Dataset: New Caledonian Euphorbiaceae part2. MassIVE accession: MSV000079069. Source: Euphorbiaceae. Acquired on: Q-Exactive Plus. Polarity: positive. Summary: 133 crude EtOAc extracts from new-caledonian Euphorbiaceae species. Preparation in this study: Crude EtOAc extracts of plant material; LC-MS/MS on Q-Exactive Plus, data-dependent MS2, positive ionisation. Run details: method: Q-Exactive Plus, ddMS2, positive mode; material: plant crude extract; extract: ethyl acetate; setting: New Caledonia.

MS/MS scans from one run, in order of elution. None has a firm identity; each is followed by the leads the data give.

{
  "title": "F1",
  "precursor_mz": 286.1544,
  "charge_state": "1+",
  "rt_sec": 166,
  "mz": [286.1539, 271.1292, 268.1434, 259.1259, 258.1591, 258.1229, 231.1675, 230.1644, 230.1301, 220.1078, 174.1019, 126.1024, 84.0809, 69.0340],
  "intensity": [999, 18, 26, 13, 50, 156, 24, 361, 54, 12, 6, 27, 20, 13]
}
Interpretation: Low-mass fragments fit 126.1024 C6H12N3+, 84.0809 C5H10N+.

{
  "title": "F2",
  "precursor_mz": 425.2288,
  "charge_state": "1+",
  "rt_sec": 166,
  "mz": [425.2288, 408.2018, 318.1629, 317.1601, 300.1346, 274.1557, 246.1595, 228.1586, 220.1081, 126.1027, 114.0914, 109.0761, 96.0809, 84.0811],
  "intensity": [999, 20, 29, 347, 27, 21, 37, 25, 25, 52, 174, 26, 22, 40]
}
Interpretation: Low-mass fragments fit 126.1027 C6H12N3+, 114.0914 C6H12NO+, 109.0761 C6H9N2+, 96.0809 C6H10N+, 84.0811 C5H10N+.

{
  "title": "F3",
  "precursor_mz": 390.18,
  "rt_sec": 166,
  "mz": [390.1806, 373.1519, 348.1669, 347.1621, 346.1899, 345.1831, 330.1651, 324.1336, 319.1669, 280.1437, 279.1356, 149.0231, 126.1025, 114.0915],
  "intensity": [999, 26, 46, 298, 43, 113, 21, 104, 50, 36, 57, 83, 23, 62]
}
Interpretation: Low-mass fragments fit 126.1025 C6H12N3+, 114.0915 C6H12NO+.

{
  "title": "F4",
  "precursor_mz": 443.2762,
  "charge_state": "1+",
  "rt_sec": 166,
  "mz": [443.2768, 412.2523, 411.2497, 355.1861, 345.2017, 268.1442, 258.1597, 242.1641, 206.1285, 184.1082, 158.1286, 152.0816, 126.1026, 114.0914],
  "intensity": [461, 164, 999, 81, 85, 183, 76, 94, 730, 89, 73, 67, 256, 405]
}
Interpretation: Low-mass fragments fit 158.1286 C7H16N3O+, 152.0816 C7H10N3O+, 126.1026 C6H12N3+, 114.0914 C6H12NO+.

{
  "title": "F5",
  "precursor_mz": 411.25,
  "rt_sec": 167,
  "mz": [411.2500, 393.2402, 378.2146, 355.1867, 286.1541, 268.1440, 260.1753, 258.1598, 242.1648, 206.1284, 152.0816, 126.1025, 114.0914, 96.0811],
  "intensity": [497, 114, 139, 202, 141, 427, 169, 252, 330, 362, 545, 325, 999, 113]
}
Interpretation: Low-mass fragments fit 152.0816 C7H10N3O+, 126.1025 C6H12N3+, 114.0914 C6H12NO+, 96.0811 C6H10N+.

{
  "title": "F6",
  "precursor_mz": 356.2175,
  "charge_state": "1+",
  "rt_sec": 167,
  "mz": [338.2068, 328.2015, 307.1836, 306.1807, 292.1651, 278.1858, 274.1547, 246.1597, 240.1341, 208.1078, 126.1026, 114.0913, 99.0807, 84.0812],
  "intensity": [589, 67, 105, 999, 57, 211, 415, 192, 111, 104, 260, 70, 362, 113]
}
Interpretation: Low-mass fragments fit 126.1026 C6H12N3+, 114.0913 C6H12NO+, 99.0807 C6H11O+, 84.0812 C5H10N+.

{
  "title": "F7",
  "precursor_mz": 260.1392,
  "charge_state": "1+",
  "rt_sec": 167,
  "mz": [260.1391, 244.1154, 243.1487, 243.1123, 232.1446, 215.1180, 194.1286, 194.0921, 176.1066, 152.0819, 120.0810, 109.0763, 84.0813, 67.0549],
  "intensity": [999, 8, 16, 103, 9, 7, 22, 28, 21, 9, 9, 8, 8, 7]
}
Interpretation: Low-mass fragments fit 152.0819 C7H10N3O+, 120.0810 C8H10N+, 109.0763 C6H9N2+, 84.0813 C5H10N+, 67.0549 C5H7+.

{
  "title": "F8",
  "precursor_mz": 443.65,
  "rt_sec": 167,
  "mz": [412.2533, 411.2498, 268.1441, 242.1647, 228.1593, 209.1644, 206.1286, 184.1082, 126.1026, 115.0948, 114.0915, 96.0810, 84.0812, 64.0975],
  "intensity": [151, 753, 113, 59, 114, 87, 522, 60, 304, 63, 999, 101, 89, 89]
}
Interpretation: Low-mass fragments fit 126.1026 C6H12N3+, 114.0915 C6H12NO+, 96.0810 C6H10N+, 84.0812 C5H10N+.

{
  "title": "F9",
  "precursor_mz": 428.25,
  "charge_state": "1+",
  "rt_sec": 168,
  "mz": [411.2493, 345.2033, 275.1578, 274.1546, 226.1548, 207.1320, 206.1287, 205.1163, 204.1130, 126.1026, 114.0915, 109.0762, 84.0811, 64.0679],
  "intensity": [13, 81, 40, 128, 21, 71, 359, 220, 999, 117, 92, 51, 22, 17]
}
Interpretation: Low-mass fragments fit 126.1026 C6H12N3+, 114.0915 C6H12NO+, 109.0762 C6H9N2+.

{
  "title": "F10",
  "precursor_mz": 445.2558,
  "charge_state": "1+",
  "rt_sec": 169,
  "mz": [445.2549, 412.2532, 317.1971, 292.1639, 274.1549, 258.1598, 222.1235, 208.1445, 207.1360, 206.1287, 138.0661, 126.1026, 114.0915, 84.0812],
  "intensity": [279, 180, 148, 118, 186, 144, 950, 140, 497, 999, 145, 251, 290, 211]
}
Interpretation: Low-mass fragments fit 138.0661 C6H8N3O+, 126.1026 C6H12N3+, 114.0915 C6H12NO+, 84.0812 C5H10N+.

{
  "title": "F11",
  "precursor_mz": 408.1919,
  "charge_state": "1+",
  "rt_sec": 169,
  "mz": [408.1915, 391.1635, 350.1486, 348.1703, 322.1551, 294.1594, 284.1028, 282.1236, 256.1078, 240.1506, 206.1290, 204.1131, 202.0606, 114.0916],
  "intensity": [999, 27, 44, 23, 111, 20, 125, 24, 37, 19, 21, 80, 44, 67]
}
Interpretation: Low-mass fragments fit 114.0916 C6H12NO+.

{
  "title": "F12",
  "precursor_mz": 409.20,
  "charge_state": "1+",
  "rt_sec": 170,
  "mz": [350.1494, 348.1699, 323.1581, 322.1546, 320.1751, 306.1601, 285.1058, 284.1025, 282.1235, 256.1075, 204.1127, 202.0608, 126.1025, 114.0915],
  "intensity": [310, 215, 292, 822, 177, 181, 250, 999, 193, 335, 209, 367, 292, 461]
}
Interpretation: Low-mass fragments fit 126.1025 C6H12N3+, 114.0915 C6H12NO+.

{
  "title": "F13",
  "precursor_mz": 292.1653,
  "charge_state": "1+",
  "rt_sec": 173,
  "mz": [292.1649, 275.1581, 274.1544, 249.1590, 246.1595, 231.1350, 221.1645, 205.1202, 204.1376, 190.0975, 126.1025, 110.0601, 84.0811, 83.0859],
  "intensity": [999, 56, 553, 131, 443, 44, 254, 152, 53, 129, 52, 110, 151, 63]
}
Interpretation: Low-mass fragments fit 126.1025 C6H12N3+, 110.0601 C6H8NO+, 84.0811 C5H10N+, 83.0859 C6H11+.

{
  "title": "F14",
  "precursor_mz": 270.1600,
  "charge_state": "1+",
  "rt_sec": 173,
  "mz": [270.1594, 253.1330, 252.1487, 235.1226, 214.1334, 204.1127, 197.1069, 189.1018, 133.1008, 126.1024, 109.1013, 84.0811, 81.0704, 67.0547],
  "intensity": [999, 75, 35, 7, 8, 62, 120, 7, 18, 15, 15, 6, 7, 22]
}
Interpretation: Low-mass fragments fit 126.1024 C6H12N3+, 109.1013 C8H13+, 81.0704 C6H9+, 67.0547 C5H7+.

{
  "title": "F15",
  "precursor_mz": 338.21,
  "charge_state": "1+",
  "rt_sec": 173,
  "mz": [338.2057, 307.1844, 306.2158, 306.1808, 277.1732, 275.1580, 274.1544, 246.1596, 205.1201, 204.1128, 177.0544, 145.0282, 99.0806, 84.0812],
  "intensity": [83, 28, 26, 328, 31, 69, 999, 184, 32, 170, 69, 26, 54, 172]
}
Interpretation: Low-mass fragments fit 99.0806 C6H11O+, 84.0812 C5H10N+.

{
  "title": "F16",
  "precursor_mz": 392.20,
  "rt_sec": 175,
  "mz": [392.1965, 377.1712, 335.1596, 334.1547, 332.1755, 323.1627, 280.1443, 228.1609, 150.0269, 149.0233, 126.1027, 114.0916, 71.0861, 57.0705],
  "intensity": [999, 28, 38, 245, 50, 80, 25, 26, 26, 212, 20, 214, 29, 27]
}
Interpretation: Low-mass fragments fit 126.1027 C6H12N3+, 114.0916 C6H12NO+, 71.0861 C5H11+, 57.0705 C4H9+.

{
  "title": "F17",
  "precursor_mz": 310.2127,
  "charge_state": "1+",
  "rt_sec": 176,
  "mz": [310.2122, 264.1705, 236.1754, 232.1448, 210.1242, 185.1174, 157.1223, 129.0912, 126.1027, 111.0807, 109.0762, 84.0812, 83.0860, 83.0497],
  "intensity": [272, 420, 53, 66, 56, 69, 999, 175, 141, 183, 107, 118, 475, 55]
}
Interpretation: Low-mass fragments fit 157.1223 C9H17O2+, 129.0912 C7H13O2+, 126.1027 C6H12N3+, 111.0807 C7H11O+, 109.0762 C6H9N2+, 84.0812 C5H10N+, 83.0860 C6H11+, 83.0497 C5H7O+.

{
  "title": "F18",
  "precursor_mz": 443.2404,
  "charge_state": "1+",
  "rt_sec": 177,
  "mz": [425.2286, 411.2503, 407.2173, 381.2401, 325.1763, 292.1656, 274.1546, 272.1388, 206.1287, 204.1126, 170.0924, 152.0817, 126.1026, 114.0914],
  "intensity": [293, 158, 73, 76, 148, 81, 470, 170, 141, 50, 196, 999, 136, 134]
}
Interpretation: Low-mass fragments fit 170.0924 C7H12N3O2+, 152.0817 C7H10N3O+, 126.1026 C6H12N3+, 114.0914 C6H12NO+.

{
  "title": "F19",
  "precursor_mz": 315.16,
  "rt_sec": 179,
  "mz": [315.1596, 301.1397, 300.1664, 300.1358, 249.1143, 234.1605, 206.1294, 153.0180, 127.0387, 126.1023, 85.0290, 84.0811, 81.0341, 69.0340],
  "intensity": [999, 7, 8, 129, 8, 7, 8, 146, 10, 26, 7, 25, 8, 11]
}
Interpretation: Low-mass fragments fit 126.1023 C6H12N3+, 84.0811 C5H10N+, 81.0341 C5H5O+, 69.0340 C4H5O+.

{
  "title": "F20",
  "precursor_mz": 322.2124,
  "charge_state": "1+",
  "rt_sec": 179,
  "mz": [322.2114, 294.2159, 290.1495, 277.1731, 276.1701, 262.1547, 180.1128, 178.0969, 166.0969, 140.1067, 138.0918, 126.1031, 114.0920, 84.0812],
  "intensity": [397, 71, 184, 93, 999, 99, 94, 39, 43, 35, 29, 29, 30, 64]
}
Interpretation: Low-mass fragments fit 84.0812 C5H10N+.

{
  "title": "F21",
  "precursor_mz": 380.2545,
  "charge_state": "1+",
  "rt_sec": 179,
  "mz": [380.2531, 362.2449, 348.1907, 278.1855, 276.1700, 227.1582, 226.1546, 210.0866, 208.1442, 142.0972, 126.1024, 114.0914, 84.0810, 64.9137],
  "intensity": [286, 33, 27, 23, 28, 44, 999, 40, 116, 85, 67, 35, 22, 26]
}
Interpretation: Low-mass fragments fit 142.0972 C6H12N3O+, 126.1024 C6H12N3+.

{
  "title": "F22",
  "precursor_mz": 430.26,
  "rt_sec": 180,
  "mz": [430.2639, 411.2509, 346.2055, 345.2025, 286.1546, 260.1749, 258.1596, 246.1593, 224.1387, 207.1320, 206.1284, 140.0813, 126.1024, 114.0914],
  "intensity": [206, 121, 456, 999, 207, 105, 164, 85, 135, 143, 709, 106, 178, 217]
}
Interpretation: Low-mass fragments fit 126.1024 C6H12N3+, 114.0914 C6H12NO+.

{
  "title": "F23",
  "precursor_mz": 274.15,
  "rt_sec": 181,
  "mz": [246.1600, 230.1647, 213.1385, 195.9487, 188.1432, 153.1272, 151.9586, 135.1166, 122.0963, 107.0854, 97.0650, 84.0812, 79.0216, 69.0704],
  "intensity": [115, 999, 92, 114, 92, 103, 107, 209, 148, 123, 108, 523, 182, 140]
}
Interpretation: Low-mass fragments fit 69.0704 C5H9+.

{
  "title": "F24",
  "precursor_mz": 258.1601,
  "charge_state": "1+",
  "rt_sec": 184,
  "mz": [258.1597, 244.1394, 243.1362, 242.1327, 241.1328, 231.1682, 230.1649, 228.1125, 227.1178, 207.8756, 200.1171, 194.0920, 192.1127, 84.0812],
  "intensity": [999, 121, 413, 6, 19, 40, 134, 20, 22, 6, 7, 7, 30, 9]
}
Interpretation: Unknown.

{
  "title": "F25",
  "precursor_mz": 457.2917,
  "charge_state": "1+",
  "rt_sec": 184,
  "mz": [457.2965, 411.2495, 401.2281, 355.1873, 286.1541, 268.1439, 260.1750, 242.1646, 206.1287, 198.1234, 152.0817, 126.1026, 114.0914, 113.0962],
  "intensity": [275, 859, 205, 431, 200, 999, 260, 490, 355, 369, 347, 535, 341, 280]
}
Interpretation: Low-mass fragments fit 152.0817 C7H10N3O+, 126.1026 C6H12N3+, 114.0914 C6H12NO+, 113.0962 C7H13O+.

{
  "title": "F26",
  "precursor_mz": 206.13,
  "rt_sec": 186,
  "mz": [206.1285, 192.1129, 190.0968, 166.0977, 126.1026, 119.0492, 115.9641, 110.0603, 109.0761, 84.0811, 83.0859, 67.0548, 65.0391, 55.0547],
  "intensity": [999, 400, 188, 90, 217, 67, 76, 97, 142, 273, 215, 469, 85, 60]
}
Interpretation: Low-mass fragments fit 166.0977 C8H12N3O+, 126.1026 C6H12N3+, 110.0603 C6H8NO+, 109.0761 C6H9N2+, 84.0811 C5H10N+, 83.0859 C6H11+, 67.0548 C5H7+, 65.0391 C5H5+, 55.0547 C4H7+.

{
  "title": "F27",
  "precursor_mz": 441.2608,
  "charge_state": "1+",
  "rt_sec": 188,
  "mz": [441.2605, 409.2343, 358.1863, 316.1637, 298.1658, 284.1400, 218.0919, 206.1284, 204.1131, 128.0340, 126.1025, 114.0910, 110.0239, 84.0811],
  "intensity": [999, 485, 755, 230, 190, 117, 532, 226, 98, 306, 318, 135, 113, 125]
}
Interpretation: Low-mass fragments fit 128.0340 C5H6NO3+, 126.1025 C6H12N3+, 110.0239 C5H4NO2+, 84.0811 C5H10N+.

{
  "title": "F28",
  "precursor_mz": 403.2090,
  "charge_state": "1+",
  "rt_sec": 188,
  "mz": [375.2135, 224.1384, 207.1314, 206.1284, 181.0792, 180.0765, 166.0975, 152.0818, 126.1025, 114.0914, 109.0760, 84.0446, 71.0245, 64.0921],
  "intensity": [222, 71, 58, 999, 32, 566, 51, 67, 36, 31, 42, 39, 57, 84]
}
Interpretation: Low-mass fragments fit 166.0975 C8H12N3O+, 152.0818 C7H10N3O+, 71.0245 C2H3N2O+.

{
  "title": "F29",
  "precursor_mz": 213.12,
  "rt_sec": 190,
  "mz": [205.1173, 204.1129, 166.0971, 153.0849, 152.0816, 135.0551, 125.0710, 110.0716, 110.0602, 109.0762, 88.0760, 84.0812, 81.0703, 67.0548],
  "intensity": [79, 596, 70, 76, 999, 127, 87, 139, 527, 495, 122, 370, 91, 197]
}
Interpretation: Low-mass fragments fit 152.0816 C7H10N3O+, 88.0760 C4H10NO+, 84.0812 C5H10N+.
